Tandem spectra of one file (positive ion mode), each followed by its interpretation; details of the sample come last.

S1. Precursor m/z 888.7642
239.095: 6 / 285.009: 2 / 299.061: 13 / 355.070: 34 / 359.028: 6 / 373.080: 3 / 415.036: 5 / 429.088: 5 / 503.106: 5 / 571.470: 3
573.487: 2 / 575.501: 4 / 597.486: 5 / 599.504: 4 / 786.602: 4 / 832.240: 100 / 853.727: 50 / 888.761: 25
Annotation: Precursor loses H2O + NH3 to 853.727. Ion formula C55H102NO7+; adduct and structure open. This scan alone may not settle the call. Much of the strong signal is not assigned to this ion. Observed at 9.0 min.

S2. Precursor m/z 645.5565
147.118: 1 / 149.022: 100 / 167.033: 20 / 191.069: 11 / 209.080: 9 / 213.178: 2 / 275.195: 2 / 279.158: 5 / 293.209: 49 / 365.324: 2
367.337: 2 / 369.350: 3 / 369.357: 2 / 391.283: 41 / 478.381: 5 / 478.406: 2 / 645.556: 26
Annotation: Tentative composition C45H73O2+. This scan alone may not settle the call. Much of the strong signal is not assigned to this ion. Observed at 8.8 min.

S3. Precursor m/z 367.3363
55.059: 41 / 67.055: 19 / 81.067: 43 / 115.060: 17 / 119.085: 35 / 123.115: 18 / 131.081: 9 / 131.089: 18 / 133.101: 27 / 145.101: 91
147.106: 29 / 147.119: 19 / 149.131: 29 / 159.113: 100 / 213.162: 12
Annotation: Fragments with one fitting formula: 149.131 C11H17+, 145.101 C11H13+, 133.101 C10H13+, 131.081 C5H11N2O2+, 119.085 C9H11+. Observed at 9.1 min.

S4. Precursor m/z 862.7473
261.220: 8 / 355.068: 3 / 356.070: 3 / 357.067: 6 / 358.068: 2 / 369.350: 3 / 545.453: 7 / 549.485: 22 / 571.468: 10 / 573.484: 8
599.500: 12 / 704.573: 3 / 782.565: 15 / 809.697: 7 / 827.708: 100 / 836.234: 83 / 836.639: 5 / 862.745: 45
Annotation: Precursor loses H2O + NH3 to 827.708. Likely formula C53H96O7 ([M+NH4]+, ion C53H100NO7+). Estimated probability 0.87. Observed at 9.0 min.

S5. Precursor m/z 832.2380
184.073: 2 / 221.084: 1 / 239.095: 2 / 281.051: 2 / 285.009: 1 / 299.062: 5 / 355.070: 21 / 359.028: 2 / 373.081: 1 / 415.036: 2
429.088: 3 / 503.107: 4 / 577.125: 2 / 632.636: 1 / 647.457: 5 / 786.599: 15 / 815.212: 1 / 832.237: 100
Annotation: Likely siloxane background ion. This scan alone may not settle the call. Estimated probability 0.93. Observed at 9.0 min.

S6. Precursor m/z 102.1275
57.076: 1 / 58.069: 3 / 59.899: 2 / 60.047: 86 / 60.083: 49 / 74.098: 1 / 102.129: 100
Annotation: Tentative composition C6H16N+. Much of the strong signal is not assigned to this ion. Observed at 9.0 min.

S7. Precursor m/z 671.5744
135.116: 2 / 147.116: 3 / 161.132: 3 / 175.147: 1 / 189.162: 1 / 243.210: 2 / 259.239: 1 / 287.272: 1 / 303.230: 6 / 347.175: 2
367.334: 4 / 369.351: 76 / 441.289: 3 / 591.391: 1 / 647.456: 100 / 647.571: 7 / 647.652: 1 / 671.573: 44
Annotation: Ion formula C47H75O2+; adduct and structure open. Observed at 9.2 min.

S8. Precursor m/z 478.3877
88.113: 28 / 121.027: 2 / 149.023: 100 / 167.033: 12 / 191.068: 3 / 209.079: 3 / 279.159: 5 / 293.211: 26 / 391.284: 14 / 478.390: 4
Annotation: Tentative composition C29H52NO4+. Estimated probability 0.83. Observed at 8.8 min.

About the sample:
Run type: pooled QC
Project: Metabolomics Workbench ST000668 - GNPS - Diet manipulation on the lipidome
Keywords: Metabolomics Workbench, ST000668, MS analysis
MassIVE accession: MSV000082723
